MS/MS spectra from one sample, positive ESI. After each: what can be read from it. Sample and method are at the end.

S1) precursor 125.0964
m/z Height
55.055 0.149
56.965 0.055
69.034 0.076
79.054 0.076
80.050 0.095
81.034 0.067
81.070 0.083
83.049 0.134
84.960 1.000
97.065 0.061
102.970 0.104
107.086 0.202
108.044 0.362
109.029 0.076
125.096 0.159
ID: Mass differences fit H2O to 107.086, C3H6 to 83.049. Ion C8H13O+, likely [M+H]+ of C8H12O; structure open. Much of the strong signal is not assigned to this ion. tR 1.2 min.

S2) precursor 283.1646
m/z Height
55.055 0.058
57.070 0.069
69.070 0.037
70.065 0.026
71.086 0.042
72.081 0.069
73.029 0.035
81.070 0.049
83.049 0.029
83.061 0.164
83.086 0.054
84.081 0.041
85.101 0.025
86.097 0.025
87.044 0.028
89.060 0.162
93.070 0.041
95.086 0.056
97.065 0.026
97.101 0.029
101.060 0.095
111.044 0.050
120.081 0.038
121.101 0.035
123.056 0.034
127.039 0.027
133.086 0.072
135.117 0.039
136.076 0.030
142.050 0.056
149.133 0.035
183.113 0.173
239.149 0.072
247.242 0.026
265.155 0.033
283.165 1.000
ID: Mass differences fit H2O to 265.155. Candidate ion formulas, none certain: C14H23N2O4+ (score 0.75, explains 95%). The first would be C14H22N2O4 as [M+H]+. If C14H23N2O4+: fragments: 183.113 C9H15N2O2+, 101.060 C5H9O2+, 83.061 C4H7N2+. tR 1.2 min.

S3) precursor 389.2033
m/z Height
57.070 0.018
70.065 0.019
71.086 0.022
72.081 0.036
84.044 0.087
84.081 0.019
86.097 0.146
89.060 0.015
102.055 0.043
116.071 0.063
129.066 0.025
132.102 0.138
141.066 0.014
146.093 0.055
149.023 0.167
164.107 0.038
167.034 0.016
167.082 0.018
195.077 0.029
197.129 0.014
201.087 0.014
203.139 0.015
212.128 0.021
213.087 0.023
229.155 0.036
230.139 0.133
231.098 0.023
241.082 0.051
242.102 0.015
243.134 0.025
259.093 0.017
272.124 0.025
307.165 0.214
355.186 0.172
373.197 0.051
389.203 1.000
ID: Ion C16H29N4O7+, likely [M+H]+ of C16H28N4O7; structure open. tR 1.3 min.

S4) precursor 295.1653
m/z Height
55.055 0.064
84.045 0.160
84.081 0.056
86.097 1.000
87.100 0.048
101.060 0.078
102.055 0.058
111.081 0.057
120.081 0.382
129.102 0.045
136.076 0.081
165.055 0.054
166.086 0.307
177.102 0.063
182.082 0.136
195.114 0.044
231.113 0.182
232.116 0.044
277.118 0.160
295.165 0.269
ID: [M+H]+ of C15H22N2O4; a weak lead is H-Leu-Tyr-OH, CC(C)CC(N)C(=O)NC(Cc1ccc(O)cc1)C(=O)O or something close to it. tR 1.3 min.
Possible structures for C15H22N2O4 [M+H]+ (probability): H-Leu-Tyr-OH, CC(C)CC(N)C(=O)NC(Cc1ccc(O)cc1)C(=O)O: 0.54 | Ile-Tyr, CCC(C)C(N)C(=O)NC(Cc1ccc(O)cc1)C(=O)O: 0.11 | something else: 0.35

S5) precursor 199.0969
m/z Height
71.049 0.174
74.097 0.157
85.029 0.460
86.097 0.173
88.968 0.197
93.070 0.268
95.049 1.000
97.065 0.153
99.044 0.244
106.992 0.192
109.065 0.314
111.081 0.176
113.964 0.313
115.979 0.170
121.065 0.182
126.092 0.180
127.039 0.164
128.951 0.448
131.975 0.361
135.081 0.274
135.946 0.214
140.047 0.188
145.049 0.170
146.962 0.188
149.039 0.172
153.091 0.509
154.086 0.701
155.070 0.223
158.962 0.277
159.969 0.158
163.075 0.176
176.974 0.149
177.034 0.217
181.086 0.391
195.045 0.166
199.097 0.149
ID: Mass differences fit H2O to 181.086, 2 H2O to 163.075, CH2O2 to 153.091, CH2O2 + H2O to 135.081. Small ions: 154.086 C8H12NO2+, 95.049 C6H7O+, 85.029 C4H5O2+. tR 1.3 min.

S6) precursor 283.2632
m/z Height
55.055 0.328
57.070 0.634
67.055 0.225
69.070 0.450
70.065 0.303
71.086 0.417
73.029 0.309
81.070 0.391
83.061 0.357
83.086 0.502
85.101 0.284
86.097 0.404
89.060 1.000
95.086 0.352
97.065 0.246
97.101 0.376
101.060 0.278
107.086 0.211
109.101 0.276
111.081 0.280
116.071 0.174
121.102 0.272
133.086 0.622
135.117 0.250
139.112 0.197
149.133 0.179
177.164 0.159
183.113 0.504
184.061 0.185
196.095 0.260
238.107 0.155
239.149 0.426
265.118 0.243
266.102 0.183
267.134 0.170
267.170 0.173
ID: Small ions: 89.060 C4H9O2+, 83.086 C6H11+, 57.070 C4H9+. Possible markers: 89.060 (polyethylene glycol unit). tR 1.4 min.

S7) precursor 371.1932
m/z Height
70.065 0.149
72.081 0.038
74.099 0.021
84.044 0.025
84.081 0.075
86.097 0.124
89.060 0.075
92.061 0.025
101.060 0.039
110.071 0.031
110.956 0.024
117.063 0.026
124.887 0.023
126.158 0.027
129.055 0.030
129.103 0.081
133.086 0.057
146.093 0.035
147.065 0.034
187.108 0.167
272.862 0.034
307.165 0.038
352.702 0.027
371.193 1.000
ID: Best ion formula, uncertain: C16H27N4O6+. A better scan would help confirm this. tR 1.4 min.

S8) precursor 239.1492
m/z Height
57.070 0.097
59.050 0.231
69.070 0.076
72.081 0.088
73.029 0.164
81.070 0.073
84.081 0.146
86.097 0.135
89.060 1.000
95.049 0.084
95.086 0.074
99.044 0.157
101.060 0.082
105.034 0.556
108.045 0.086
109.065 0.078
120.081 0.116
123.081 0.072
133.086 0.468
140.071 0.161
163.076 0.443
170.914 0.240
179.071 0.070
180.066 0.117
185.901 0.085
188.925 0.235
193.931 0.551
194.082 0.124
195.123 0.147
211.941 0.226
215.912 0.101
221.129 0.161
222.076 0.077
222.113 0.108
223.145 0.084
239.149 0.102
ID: Small ions: 133.086 C6H13O3+, 89.060 C4H9O2+, 59.050 C3H7O+. Possible markers: 133.086 (polyethylene glycol unit), 89.060 (polyethylene glycol unit). tR 1.4 min.

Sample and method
Organism or sample type: Homo sapiens
Instrument: Q Exactive
Study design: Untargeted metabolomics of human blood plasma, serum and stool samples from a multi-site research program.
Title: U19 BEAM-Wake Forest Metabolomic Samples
